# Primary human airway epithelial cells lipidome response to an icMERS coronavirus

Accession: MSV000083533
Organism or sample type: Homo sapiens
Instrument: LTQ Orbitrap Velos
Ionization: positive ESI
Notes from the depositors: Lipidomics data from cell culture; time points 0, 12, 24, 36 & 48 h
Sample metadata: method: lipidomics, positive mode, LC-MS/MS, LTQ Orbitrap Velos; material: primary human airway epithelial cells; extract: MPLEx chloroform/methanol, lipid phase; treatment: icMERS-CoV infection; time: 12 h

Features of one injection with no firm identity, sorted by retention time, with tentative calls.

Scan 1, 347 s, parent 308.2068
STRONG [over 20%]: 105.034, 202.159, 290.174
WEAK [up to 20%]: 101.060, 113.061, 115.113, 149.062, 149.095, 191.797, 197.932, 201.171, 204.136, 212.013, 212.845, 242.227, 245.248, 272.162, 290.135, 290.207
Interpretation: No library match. Ranked ion formulas (unconfirmed): C14H30NO6+ 0.17. By mass alone: 101.060 C5H9O2+.

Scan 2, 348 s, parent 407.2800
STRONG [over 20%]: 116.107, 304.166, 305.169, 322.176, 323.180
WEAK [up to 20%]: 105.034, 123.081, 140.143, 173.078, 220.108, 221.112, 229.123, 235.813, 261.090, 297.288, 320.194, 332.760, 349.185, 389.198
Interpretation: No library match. No formula scored well. By mass alone: 140.143 C9H18N+, 123.081 C8H11O+.

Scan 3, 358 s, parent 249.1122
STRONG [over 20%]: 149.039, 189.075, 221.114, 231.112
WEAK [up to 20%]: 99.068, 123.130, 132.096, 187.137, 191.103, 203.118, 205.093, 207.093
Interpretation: Composition C14H17O4+; not identified further. This scan alone may not settle the call.

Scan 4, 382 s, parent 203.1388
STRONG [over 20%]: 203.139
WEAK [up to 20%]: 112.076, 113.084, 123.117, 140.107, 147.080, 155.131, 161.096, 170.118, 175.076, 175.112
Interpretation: Ion formula probably C9H19N2O3+. This scan alone may not settle the call.

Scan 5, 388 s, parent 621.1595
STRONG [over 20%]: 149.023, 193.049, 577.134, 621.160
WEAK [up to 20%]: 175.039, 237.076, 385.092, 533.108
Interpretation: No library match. Ranked ion formulas (unconfirmed): C32H29O13+ 0.49.

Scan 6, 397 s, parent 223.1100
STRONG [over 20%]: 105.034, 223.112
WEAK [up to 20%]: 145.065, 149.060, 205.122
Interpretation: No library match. Ranked ion formulas (unconfirmed): C9H20O4P+ 0.44.

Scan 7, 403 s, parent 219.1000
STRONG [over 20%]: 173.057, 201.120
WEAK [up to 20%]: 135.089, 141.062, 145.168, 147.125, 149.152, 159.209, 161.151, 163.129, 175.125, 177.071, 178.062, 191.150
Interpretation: Composition C13H15O3+; not identified further. This scan alone may not settle the call. Much of the strong signal is not assigned to this ion.

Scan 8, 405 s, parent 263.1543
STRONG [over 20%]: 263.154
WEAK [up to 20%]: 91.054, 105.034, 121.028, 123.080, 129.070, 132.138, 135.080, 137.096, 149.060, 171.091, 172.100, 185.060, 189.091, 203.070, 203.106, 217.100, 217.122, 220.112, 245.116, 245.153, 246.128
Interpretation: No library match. No formula scored well. Mass differences fit NH3 to 246.128. By mass alone: 171.091 C11H11N2+, 132.138 C7H18NO+, 129.070 C10H9+, 91.054 C7H7+.
